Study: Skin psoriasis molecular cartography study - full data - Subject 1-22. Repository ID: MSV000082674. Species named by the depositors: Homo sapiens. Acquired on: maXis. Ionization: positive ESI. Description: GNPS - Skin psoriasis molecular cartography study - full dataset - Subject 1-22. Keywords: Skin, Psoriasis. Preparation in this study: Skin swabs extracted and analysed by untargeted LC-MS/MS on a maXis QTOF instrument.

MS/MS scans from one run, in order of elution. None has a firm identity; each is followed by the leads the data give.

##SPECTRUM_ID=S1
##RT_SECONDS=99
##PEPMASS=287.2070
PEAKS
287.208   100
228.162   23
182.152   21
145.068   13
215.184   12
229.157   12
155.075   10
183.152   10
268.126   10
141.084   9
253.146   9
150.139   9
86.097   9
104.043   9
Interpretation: Small ions: 86.097 C5H12N+. Commonly read as 86.097 (leucine or isoleucine immonium), though other structures fit.

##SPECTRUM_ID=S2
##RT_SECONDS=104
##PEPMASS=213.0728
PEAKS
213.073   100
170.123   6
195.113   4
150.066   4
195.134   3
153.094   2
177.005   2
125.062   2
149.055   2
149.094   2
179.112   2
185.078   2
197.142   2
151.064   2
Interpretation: Composition C8H14NaO5+; not identified further. This ion alone may not settle the call.

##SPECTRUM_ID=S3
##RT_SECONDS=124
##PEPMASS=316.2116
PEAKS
149.059   100 [C9H9O2+]
316.214   33 [C16H30NO5+ precursor]
216.121   16 [C10H18NO4+]
200.103   12
227.090   11
159.073   10
105.035   10
263.148   9
197.080   9
176.095   8
281.098   8
102.092   7 [C5H12NO+]
182.057   7
209.081   6
Interpretation: Ion formula probably C16H30NO5+. Estimated probability 0.69.

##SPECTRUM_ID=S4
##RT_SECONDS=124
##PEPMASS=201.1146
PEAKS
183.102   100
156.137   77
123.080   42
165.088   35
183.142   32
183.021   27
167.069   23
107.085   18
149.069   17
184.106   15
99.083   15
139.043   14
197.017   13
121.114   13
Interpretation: Small ions: 107.085 C8H11+.

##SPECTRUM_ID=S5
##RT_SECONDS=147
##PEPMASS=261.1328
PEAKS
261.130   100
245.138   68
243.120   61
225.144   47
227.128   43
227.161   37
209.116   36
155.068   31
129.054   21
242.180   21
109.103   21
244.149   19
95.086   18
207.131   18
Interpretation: Small ions: 95.086 C7H11+.

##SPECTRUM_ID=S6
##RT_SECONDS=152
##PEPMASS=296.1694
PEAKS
261.133   100 [C12H21O6+ loss of H2O + NH3]
173.081   57
217.107   29 [C10H17O5+ loss of C2H9NO2]
155.070   17 [C8H11O3+]
262.137   10
279.143   7 [C12H23O7+ loss of NH3]
218.112   6
111.046   6
281.159   5
167.144   4
117.091   3
174.081   3
101.061   3
156.068   3
Interpretation: [M+NH4]+ of C12H22O7; best candidate, uncertain: 6-[2-[2-(2-hydroxyethoxy)ethoxy]ethoxy]-6-oxohexanoic acid, O=C(O)CCCCC(=O)OCCOCCOCCO. Estimated probability 0.61.
Ranked candidates for C12H22O7 [M+NH4]+: 6-[2-[2-(2-hydroxyethoxy)ethoxy]ethoxy]-6-oxohexanoic acid, O=C(O)CCCCC(=O)OCCOCCOCCO 0.61; none of these 0.39

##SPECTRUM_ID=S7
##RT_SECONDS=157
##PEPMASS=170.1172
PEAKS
170.118   100 [C9H16NO2+ precursor]
125.097   16
153.091   16 [C9H13O2+ loss of NH3]
124.112   12 [C8H14N+ loss of CH2O2]
107.088   9
142.121   8 [C8H16NO+ loss of CO]
135.081   7 [C9H11O+ loss of H2O + NH3]
97.101   4 [C7H13+ loss of C2H3NO2]
151.070   3
95.047   3
111.080   3 [C7H11O+ loss of C2H5NO]
152.109   2
86.065   2
150.061   2
Interpretation: Composition C9H16NO2+; not identified further. Estimated probability 1.00.

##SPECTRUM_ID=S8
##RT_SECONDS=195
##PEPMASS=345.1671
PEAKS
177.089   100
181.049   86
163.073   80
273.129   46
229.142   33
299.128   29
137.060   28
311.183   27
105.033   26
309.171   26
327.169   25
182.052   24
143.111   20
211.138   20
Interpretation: Composition C20H25O5+; not identified further. A better scan would help confirm this.

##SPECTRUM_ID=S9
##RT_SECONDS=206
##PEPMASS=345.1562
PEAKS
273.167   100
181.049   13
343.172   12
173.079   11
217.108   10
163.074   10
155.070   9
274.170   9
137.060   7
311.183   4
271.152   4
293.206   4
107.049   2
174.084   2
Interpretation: Ion formula probably C16H25O8+. The call may need more than this one scan.

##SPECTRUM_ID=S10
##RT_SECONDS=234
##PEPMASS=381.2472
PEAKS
131.070   100 [C6H11O3+]
381.244   21 [C18H37O8+ precursor]
367.268   15
379.211   12
189.111   12 [C9H17O4+]
132.074   9
345.221   7
379.247   6
175.137   6
217.143   5 [C11H21O4+]
251.189   4
247.161   4
233.173   4 [C12H25O4+]
219.159   4
Interpretation: Likely formula C18H36O8 ([M+H]+, ion C18H37O8+). This ion alone may not settle the call. Estimated probability 0.74.

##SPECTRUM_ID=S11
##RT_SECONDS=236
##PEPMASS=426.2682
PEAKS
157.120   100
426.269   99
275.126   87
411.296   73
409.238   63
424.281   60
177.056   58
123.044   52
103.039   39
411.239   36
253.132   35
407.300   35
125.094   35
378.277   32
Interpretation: Ion formula probably C19H40NO9+. A better scan would help confirm this. Some main peaks are unassigned, so the spectrum may be mixed.

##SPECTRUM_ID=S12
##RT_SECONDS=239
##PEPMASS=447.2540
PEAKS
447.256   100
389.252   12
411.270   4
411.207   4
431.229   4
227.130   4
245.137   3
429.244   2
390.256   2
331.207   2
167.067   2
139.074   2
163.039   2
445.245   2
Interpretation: Losses from the precursor: H2O to 429.244.

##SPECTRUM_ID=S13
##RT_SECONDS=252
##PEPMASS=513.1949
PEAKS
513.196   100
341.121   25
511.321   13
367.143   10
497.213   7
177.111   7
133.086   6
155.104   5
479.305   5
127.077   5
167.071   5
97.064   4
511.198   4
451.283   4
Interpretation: Ion formula probably C22H34NaO12+. A better scan would help confirm this.

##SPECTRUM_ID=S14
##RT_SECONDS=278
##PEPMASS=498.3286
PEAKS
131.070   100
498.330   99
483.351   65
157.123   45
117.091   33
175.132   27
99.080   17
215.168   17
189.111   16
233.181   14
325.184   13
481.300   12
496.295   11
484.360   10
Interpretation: Losses from the precursor: NH3 to 481.300. Small ions: 157.123 C9H17O2+.

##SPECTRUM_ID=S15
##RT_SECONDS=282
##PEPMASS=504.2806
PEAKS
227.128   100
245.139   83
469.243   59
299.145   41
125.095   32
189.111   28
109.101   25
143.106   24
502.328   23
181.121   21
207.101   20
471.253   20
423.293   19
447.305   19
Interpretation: Losses from the precursor: H2O + NH3 to 469.243. Small ions: 109.101 C8H13+.

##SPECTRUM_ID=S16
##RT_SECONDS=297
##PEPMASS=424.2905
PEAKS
157.123   100 [C9H17O2+]
424.289   68 [C20H42NO8+ precursor]
407.262   44 [C20H39O8+ loss of NH3]
99.080   28 [C6H11O+]
215.164   28 [C12H23O3+]
389.266   25
422.250   22
251.148   22 [C11H23O6+]
158.128   20
219.134   17
175.135   17 [C12H17N+•]
391.247   17
409.219   16
181.083   16
Interpretation: Likely formula C20H38O8 ([M+NH4]+, ion C20H42NO8+). A better scan would help confirm this. Estimated probability 0.91.

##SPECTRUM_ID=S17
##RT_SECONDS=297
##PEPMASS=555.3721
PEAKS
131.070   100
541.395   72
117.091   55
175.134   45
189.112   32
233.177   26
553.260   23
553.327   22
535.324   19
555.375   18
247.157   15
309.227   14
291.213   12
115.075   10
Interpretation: Ion formula probably C27H55O11+. This ion alone may not settle the call.

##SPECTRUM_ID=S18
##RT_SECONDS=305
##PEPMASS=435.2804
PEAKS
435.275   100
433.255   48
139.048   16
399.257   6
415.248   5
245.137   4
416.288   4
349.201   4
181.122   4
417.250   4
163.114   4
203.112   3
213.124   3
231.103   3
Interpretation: Losses from the precursor: 2 H2O to 399.257.

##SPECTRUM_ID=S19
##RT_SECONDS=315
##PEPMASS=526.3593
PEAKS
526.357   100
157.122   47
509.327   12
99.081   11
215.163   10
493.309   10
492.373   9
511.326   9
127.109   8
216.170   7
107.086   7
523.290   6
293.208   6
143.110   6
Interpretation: Losses from the precursor: H2S to 492.373. Small ions: 107.086 C8H11+.

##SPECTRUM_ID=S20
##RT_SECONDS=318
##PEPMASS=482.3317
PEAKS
157.121   100 [C9H17O2+]
482.330   60 [C23H48NO9+ precursor]
99.080   27 [C6H11O+]
215.162   27 [C12H23O3+]
465.304   24 [C23H45O9+ loss of NH3]
175.130   19
371.206   19
445.261   13
309.192   10 [C14H29O7+]
480.266   10
466.306   10
233.147   9
449.319   8
480.346   8
Interpretation: Likely formula C23H44O9 ([M+NH4]+, ion C23H48NO9+). A better scan would help confirm this. Estimated probability 0.91.
Ranked candidates for C23H44O9 [M+NH4]+: C=CCOCC(C)OCC(C)OCC(C)OCC(C)OCC(C)OCC(C)OCC(=O)O (in silico) 0.10; none of these 0.90

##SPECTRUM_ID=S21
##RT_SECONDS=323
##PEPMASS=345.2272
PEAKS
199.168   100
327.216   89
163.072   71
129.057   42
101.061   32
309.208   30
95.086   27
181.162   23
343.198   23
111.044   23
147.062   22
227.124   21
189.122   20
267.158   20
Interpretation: Ion formula probably C18H33O6+.

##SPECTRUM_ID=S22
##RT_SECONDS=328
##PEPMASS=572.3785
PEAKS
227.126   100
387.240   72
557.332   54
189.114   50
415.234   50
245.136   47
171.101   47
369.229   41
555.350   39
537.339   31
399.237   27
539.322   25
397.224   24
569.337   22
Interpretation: Losses from the precursor: NH3 to 555.350, H2O + NH3 to 537.339.

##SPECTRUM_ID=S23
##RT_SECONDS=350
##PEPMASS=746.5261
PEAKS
746.524   100 [C36H76NO14+ precursor]
131.070   76 [C6H11O3+]
729.501   28 [C36H73O14+ loss of NH3]
117.092   25 [C6H13O2+]
227.126   24 [C12H19O4+]
189.113   22 [C9H17O4+]
711.436   16
744.398   13
245.132   12 [C19H17+]
744.461   12
709.421   11
275.209   11
165.094   11
247.151   11
Interpretation: Ion formula probably C36H76NO14+. Estimated probability 0.57.

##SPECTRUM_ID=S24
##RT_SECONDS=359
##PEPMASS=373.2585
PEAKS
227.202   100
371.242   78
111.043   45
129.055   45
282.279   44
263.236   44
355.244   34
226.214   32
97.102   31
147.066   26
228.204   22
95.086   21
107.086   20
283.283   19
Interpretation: Composition C20H37O6+; not identified further.

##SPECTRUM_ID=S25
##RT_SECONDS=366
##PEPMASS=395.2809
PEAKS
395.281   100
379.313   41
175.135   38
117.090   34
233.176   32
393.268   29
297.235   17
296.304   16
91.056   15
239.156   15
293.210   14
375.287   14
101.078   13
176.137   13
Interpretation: No confident match or formula.

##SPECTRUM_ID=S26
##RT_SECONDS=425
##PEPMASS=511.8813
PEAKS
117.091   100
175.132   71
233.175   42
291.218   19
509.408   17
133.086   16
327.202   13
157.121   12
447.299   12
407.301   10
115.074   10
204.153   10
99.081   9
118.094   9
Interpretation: Small ions: 133.086 C6H13O3+, 99.081 C6H11O+. Commonly read as 133.086 (polyethylene glycol unit), though other structures fit.

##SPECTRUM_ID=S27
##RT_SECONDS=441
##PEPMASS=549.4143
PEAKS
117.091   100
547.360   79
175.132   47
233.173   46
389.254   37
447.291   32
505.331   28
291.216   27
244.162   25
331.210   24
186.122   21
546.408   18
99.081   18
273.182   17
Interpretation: Small ions: 99.081 C6H11O+.

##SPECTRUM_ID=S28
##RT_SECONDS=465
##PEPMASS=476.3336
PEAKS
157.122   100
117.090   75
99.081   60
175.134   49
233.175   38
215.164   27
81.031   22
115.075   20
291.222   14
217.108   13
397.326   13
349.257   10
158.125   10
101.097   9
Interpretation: Unassigned.

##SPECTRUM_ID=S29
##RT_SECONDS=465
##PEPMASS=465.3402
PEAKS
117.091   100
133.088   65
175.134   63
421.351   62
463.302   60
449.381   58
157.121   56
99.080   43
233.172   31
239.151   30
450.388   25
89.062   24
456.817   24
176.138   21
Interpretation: Composition C24H49O8+; not identified further. A better scan would help confirm this.

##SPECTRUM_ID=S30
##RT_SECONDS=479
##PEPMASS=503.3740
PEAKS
157.122   100 [C9H17O2+]
469.352   95
117.092   76 [C6H13O2+]
313.273   71 [C19H37O3+]
233.174   43 [C12H25O4+]
99.080   37 [C6H11O+]
175.132   32 [C9H19O3+]
213.111   31 [C11H17O4+]
231.122   25 [C11H19O5+]
115.076   25 [C6H11O2+]
215.162   24
501.352   21
291.213   15
273.205   15 [C15H29O4+]
Interpretation: Ion formula probably C31H51O5+. This ion alone may not settle the call. Estimated probability 0.51.
